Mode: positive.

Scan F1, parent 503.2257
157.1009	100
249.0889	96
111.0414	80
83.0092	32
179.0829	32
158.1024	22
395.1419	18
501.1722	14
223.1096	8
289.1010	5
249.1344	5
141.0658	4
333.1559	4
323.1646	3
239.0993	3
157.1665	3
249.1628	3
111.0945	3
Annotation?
Best ion formula, uncertain: C25H36NaO9+. This ion alone may not settle the call. Confidence 0.67. Observed at 149 s.
Peak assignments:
m/z 249.1344 C11H21O6+
m/z 157.1009 C12H13+
m/z 111.0414 C4H8NaO2+
m/z 83.0092 C2H4NaO2+

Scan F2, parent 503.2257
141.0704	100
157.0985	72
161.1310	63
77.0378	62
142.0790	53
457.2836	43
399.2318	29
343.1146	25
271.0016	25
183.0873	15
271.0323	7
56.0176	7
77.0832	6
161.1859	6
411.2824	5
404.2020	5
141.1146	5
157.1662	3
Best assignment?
Best ion formula, uncertain: C25H36NaO9+. This ion alone may not settle the call. Confidence 0.70. Observed at 149 s.
Peak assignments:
m/z 343.1146 C17H20NaO6+
m/z 183.0873 C6H15O6+
m/z 161.1310 C12H17+
m/z 141.0704 C11H9+
m/z 77.0378 C6H5+

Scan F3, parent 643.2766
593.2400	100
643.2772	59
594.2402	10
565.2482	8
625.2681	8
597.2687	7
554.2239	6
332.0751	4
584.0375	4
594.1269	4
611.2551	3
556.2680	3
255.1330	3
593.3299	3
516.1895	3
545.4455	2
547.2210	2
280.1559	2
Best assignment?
Ion C35H39N4O8+, likely [M+H]+ of C35H38N4O8; structure open. Class: Tetrapyrroles and derivatives. Confidence 0.83. Observed at 150 s.
Candidates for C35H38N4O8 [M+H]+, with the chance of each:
Ep-PxB-6, C=CC1=C(C)C(=Cc2[nH]c(C3c4[nH]c(Cc5[nH]c(C=O)c(C)c5CCO)c(C)c4C(=O)C3C(=O)OC)c(CCC(=O)O)c2C)NC1=O 9%
C=CC1=C(C)C(=CC2=NC(=C3c4[nH]c(Cc5[nH]c(C=O)c(C=O)c5CC)c(C)c4C(O)C3C(=O)OC)C(CCC(=O)O)C2C)NC1=O (in silico) 3%
not listed 88%
Peak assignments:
m/z 643.2772 C35H39N4O8+ precursor
m/z 625.2681 C35H37N4O7+
m/z 597.2687 C34H37N4O6+
m/z 593.2400 C34H33N4O6+
m/z 554.2239 C32H32N3O6+
m/z 332.0751 C16H14NO7+

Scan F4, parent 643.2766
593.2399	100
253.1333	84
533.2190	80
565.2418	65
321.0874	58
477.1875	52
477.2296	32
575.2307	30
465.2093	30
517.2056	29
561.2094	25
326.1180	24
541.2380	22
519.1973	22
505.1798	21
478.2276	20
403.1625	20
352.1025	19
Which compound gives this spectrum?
Ion C35H39N4O8+, likely [M+H]+ of C35H38N4O8; structure open. A better scan would help confirm this. Confidence 0.77. Observed at 150 s.
Peak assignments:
m/z 593.2399 C34H33N4O6+
m/z 575.2307 C34H31N4O5+
m/z 565.2418 C33H33N4O5+
m/z 541.2380 C28H35N3O8+•
m/z 519.1973 C30H31O8+
m/z 517.2056 C28H29N4O6+
m/z 505.1798 C27H27N3O7+•
m/z 478.2276 C34H28N3+
m/z 352.1025 C16H18NO8+
m/z 326.1180 C22H16NO2+
m/z 321.0874 C18H13N2O4+
m/z 253.1333 C16H17N2O+

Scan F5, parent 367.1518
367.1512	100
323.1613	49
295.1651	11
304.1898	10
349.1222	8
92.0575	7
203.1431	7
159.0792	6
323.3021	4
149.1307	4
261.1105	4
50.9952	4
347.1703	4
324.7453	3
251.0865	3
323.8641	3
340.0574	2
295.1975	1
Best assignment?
Best ion formula, uncertain: C20H24NaO5+. Confidence 0.83. Observed at 150 s.
Peak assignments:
m/z 367.1512 C20H24NaO5+ precursor
m/z 323.1613 C19H24NaO3+
m/z 295.1651 C18H24NaO2+
m/z 203.1431 C14H19O+
m/z 159.0792 C11H11O+

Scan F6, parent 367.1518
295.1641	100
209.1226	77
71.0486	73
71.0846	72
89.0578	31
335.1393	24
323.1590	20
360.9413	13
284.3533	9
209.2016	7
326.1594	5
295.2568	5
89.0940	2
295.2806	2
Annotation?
Best ion formula, uncertain: C20H24NaO5+. A better scan would help confirm this. Confidence 0.81. Observed at 150 s.
Peak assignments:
m/z 323.1590 C19H24NaO3+
m/z 295.1641 C18H24NaO2+
m/z 71.0846 C5H11+
m/z 71.0486 C4H7O+

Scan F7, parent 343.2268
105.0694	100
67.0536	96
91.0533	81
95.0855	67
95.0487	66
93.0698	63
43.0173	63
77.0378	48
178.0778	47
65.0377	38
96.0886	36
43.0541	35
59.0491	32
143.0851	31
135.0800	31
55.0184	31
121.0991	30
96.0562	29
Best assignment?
Ion C22H31O3+, likely [M+H]+ of C22H30O3; structure open. Confidence 0.85. Observed at 150 s.
Candidates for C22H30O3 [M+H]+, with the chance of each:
megestrol, CC(=O)C1(O)CCC2C3C=C(C)C4=CC(=O)CCC4(C)C3CCC21C 12%
C=C1CC2C(CCC3(C)C2CCC3(C)O)C2(C)CC(=CO)C(=O)C=C12 12%
6alpha-Methylpregn-4-ene-3,11,20-trione, CC(=O)C1CCC2C3CC(C)C4=CC(=O)CCC4(C)C3C(=O)CC12C 10%
CC(=O)C1(O)CCC2C3CCC4=CC(=O)C5CC5C4(C)C3CCC21C 4%
not listed 62%
Peak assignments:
m/z 178.0778 C14H10+•
m/z 143.0851 C11H11+
m/z 135.0800 C9H11O+
m/z 105.0694 C8H9+
m/z 95.0855 C7H11+
m/z 95.0487 C6H7O+
m/z 93.0698 C7H9+
m/z 91.0533 C7H7+
m/z 77.0378 C6H5+
m/z 67.0536 C5H7+
m/z 65.0377 C5H5+
m/z 59.0491 C3H7O+
m/z 55.0184 C3H3O+
m/z 43.0541 C3H7+
m/z 43.0173 C2H3O+

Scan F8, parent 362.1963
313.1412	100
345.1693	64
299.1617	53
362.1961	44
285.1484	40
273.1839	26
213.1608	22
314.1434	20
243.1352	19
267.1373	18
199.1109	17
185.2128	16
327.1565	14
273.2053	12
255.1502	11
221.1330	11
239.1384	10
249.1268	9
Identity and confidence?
Reads as calcium adduct ion (CaC16H34O6+). Confidence 0.81. Observed at 151 s.

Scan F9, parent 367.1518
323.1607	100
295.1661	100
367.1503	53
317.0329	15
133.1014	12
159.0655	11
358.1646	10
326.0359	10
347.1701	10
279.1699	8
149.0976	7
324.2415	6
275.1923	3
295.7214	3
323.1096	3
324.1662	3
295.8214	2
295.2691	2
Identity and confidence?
Best ion formula, uncertain: C20H24NaO5+. A better scan would help confirm this. Confidence 0.86. Observed at 152 s.
Peak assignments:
m/z 367.1503 C20H24NaO5+ precursor
m/z 323.1607 C19H24NaO3+
m/z 295.1661 C18H24NaO2+
m/z 279.1699 C18H24NaO+
m/z 159.0655 C7H11O4+
m/z 133.1014 C10H13+

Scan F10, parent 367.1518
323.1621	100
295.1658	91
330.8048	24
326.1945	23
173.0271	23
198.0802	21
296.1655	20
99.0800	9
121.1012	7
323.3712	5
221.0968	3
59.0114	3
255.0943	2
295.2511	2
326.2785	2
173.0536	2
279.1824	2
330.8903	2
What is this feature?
Best ion formula, uncertain: C20H24NaO5+. A better scan would help confirm this. Confidence 0.88. Observed at 152 s.
Peak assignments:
m/z 323.1621 C19H24NaO3+
m/z 295.1658 C18H24NaO2+
m/z 121.1012 C9H13+
m/z 99.0800 C6H11O+

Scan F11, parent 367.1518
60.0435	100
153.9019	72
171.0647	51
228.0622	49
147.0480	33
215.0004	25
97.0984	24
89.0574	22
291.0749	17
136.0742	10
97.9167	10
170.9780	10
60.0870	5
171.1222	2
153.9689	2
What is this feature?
Best ion formula, uncertain: C20H24NaO5+. A better scan would help confirm this. Much of the strong signal is not assigned to this ion. Observed at 152 s.

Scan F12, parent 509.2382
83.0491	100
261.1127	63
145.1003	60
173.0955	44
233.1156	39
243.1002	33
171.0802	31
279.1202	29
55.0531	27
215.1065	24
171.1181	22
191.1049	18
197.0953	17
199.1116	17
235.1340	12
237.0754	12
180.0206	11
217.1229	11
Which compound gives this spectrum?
[M+H]+ of C26H36O10; best candidate, uncertain: Nortrilobolide, CC=C(C)C(=O)OC1CC2C(=C1C)C1OC(=O)C(C)(O)C1(O)C(OC(=O)CCC)CC2(C)OC(C)=O. Confidence 0.53. Observed at 154 s.
Candidates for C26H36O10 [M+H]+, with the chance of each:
Nortrilobolide, CC=C(C)C(=O)OC1CC2C(=C1C)C1OC(=O)C(C)(O)C1(O)C(OC(=O)CCC)CC2(C)OC(C)=O 53%
not listed 47%
Peak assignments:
m/z 279.1202 C15H19O5+
m/z 261.1127 C15H17O4+
m/z 243.1002 C15H15O3+
m/z 237.0754 C12H13O5+
m/z 235.1340 C14H19O3+
m/z 233.1156 C14H17O3+
m/z 217.1229 C14H17O2+
m/z 215.1065 C14H15O2+
m/z 199.1116 C14H15O+
m/z 197.0953 C14H13O+
m/z 191.1049 C12H15O2+
m/z 173.0955 C12H13O+
m/z 171.0802 C12H11O+
m/z 145.1003 C11H13+
m/z 83.0491 C5H7O+
m/z 55.0531 C4H7+

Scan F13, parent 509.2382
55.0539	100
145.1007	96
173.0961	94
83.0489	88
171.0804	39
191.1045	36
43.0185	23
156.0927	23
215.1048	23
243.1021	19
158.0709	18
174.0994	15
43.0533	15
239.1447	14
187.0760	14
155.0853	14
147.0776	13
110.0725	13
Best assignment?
[M+H]+ of C26H36O10; best candidate, uncertain: Nortrilobolide, CC=C(C)C(=O)OC1CC2C(=C1C)C1OC(=O)C(C)(O)C1(O)C(OC(=O)CCC)CC2(C)OC(C)=O. Confidence 0.59. Observed at 154 s.
Candidates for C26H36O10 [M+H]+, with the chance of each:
Nortrilobolide, CC=C(C)C(=O)OC1CC2C(=C1C)C1OC(=O)C(C)(O)C1(O)C(OC(=O)CCC)CC2(C)OC(C)=O 59%
not listed 41%
Peak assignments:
m/z 243.1021 C15H15O3+
m/z 215.1048 C14H15O2+
m/z 187.0760 C12H11O2+
m/z 173.0961 C12H13O+
m/z 171.0804 C12H11O+
m/z 156.0927 C12H12+•
m/z 155.0853 C12H11+
m/z 145.1007 C11H13+
m/z 83.0489 C5H7O+
m/z 55.0539 C4H7+
m/z 43.0533 C3H7+
m/z 43.0185 C2H3O+

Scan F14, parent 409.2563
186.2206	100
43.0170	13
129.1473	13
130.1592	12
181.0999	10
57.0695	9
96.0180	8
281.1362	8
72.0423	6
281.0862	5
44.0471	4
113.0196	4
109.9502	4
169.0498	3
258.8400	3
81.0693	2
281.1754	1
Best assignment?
Low-mass fragments fit 130.1592 C8H20N+, 96.0180 C3H2N3O+, 57.0695 C4H9+, 43.0170 C2H3O+. No confident formula. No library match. Observed at 155 s.

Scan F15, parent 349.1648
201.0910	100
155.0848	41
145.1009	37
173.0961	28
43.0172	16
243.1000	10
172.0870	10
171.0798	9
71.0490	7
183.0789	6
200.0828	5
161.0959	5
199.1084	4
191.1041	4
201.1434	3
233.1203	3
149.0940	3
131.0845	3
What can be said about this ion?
Best ion formula, uncertain: C19H25O6+. Confidence 0.64. Observed at 155 s.
Peak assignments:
m/z 243.1000 C15H15O3+
m/z 201.0910 C13H13O2+
m/z 183.0789 C13H11O+
m/z 173.0961 C12H13O+
m/z 172.0870 C12H12O+•
m/z 171.0798 C12H11O+
m/z 161.0959 C11H13O+
m/z 155.0848 C12H11+
m/z 145.1009 C11H13+
m/z 71.0490 C4H7O+
m/z 43.0172 C2H3O+

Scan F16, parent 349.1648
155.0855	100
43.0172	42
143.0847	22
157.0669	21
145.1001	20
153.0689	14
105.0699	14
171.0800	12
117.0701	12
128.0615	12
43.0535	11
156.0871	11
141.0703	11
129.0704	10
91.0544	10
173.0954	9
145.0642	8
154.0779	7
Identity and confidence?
The ion is C19H25O6+. A better scan would help confirm this. Confidence 0.95. Observed at 155 s.
Peak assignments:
m/z 173.0954 C12H13O+
m/z 171.0800 C12H11O+
m/z 155.0855 C12H11+
m/z 153.0689 C12H9+
m/z 145.1001 C11H13+
m/z 145.0642 C10H9O+
m/z 143.0847 C11H11+
m/z 141.0703 C11H9+
m/z 129.0704 C10H9+
m/z 128.0615 C10H8+•
m/z 117.0701 C9H9+
m/z 105.0699 C8H9+
m/z 91.0544 C7H7+
m/z 43.0535 C3H7+
m/z 43.0172 C2H3O+

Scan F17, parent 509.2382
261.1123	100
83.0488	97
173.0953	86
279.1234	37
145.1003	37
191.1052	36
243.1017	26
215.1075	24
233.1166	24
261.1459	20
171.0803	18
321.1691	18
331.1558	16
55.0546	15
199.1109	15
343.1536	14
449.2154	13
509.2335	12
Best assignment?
[M+H]+ of C26H36O10; best candidate, uncertain: Nortrilobolide, CC=C(C)C(=O)OC1CC2C(=C1C)C1OC(=O)C(C)(O)C1(O)C(OC(=O)CCC)CC2(C)OC(C)=O. Confidence 0.53. Observed at 156 s.
Candidates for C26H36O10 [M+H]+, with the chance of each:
Nortrilobolide, CC=C(C)C(=O)OC1CC2C(=C1C)C1OC(=O)C(C)(O)C1(O)C(OC(=O)CCC)CC2(C)OC(C)=O 53%
not listed 47%
Peak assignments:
m/z 509.2335 C26H37O10+ precursor
m/z 449.2154 C24H33O8+
m/z 343.1536 C20H23O5+
m/z 331.1558 C19H23O5+
m/z 321.1691 C18H25O5+
m/z 279.1234 C15H19O5+
m/z 261.1123 C15H17O4+
m/z 243.1017 C15H15O3+
m/z 233.1166 C14H17O3+
m/z 215.1075 C14H15O2+
m/z 199.1109 C14H15O+
m/z 191.1052 C12H15O2+
m/z 173.0953 C12H13O+
m/z 171.0803 C12H11O+
m/z 145.1003 C11H13+
m/z 83.0488 C5H7O+
m/z 55.0546 C4H7+

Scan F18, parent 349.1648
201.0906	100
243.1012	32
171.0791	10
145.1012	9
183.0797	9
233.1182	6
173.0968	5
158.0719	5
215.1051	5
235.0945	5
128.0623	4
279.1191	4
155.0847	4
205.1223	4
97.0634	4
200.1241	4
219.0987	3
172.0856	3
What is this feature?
Best ion formula, uncertain: C19H25O6+. Confidence 0.64. Observed at 156 s.
Peak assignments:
m/z 243.1012 C15H15O3+
m/z 235.0945 C13H15O4+
m/z 233.1182 C14H17O3+
m/z 215.1051 C14H15O2+
m/z 201.0906 C13H13O2+
m/z 183.0797 C13H11O+
m/z 173.0968 C12H13O+
m/z 171.0791 C12H11O+
m/z 145.1012 C11H13+

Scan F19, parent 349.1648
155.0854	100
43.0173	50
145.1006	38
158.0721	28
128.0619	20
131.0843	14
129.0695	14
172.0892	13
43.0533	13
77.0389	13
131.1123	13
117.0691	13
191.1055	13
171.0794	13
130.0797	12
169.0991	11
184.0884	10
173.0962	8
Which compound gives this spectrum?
The ion is C19H25O6+. A better scan would help confirm this. Confidence 0.96. Observed at 157 s.
Peak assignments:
m/z 191.1055 C12H15O2+
m/z 173.0962 C12H13O+
m/z 171.0794 C12H11O+
m/z 158.0721 C11H10O+•
m/z 155.0854 C12H11+
m/z 145.1006 C11H13+
m/z 131.0843 C10H11+
m/z 129.0695 C10H9+
m/z 128.0619 C10H8+•
m/z 117.0691 C9H9+
m/z 77.0389 C6H5+
m/z 43.0533 C3H7+
m/z 43.0173 C2H3O+

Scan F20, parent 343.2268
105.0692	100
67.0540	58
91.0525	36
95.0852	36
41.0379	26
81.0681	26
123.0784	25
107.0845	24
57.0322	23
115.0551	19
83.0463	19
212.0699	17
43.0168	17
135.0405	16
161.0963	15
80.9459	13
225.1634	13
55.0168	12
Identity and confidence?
Tentatively Trimegestone, CC(O)C(=O)C1(C)CCC2C3CCC4=CC(=O)CCC4=C3CCC21C or a related isomer (C22H30O3, [M+H]+). Confidence 0.51. Observed at 157 s.
Candidates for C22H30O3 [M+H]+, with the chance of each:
Trimegestone, CC(O)C(=O)C1(C)CCC2C3CCC4=CC(=O)CCC4=C3CCC21C 39%
C=C1CC2C(CCC3(C)C(OC(C)=O)CCC23)C2(C)CCC(=O)C=C12 7%
CCC(=O)OC1CCC2C3C=CC4=CC(=O)CCC4(C)C3CCC12C 7%
C=C1CC2C(CCC3(C)C2CCC3(O)C(C)=O)C2(C)CCC(=O)C=C12 6%
CC(=O)C1=CCC2C3CC(C)C4=CC(=O)CCC4(C)C3C(O)CC12C 5%
not listed 36%
Peak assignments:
m/z 225.1634 C17H21+
m/z 161.0963 C11H13O+
m/z 115.0551 C9H7+
m/z 107.0845 C8H11+
m/z 105.0692 C8H9+
m/z 95.0852 C7H11+
m/z 67.0540 C5H7+
m/z 57.0322 C3H5O+
m/z 55.0168 C3H3O+
m/z 43.0168 C2H3O+
m/z 41.0379 C3H5+

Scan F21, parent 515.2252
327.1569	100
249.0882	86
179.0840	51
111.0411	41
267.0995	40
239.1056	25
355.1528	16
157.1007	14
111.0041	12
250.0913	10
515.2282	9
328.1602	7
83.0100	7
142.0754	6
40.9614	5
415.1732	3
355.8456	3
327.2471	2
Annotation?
Best ion formula, uncertain: C26H36NaO9+. This ion alone may not settle the call. Confidence 0.70. Observed at 159 s.
Peak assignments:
m/z 515.2282 C26H36NaO9+ precursor
m/z 249.0882 C15H14NaO2+
m/z 239.1056 C16H15O2+
m/z 157.1007 C12H13+
m/z 111.0411 C4H8NaO2+
m/z 111.0041 C3H4NaO3+
m/z 83.0100 C2H4NaO2+

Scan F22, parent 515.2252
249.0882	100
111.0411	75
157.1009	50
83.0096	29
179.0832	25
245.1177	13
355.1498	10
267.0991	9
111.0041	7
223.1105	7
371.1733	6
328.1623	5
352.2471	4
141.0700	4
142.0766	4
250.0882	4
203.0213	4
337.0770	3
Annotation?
Best ion formula, uncertain: C26H36NaO9+. This ion alone may not settle the call. Confidence 0.69. Observed at 159 s.
Peak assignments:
m/z 355.1498 C19H24NaO5+
m/z 249.0882 C15H14NaO2+
m/z 245.1177 C15H17O3+
m/z 157.1009 C12H13+
m/z 141.0700 C11H9+
m/z 111.0411 C4H8NaO2+
m/z 111.0041 C3H4NaO3+
m/z 83.0096 C2H4NaO2+

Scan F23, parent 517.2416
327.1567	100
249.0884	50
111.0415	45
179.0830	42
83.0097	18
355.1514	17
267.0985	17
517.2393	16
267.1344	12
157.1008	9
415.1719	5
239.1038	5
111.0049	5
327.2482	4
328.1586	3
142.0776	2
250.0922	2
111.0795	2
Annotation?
Best ion formula, uncertain: C28H37O9+. A better scan would help confirm this. Much of the strong signal is not assigned to this ion. Observed at 163 s.

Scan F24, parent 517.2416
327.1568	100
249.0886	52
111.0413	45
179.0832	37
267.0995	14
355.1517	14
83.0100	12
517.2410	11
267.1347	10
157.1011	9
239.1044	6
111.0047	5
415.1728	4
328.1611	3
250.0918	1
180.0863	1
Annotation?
Best ion formula, uncertain: C28H37O9+. A better scan would help confirm this. Observed at 164 s.

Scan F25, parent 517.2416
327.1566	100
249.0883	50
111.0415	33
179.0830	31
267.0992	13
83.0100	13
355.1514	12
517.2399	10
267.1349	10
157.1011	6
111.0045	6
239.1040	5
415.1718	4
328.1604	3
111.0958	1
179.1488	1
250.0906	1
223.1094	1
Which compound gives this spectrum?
Best ion formula, uncertain: C28H37O9+. A better scan would help confirm this. Observed at 166 s.

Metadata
Species: Thapsia garganica
Preparation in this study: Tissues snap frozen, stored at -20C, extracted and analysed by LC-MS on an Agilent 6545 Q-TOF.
Title: Thapsia Chemical Defense
Keywords: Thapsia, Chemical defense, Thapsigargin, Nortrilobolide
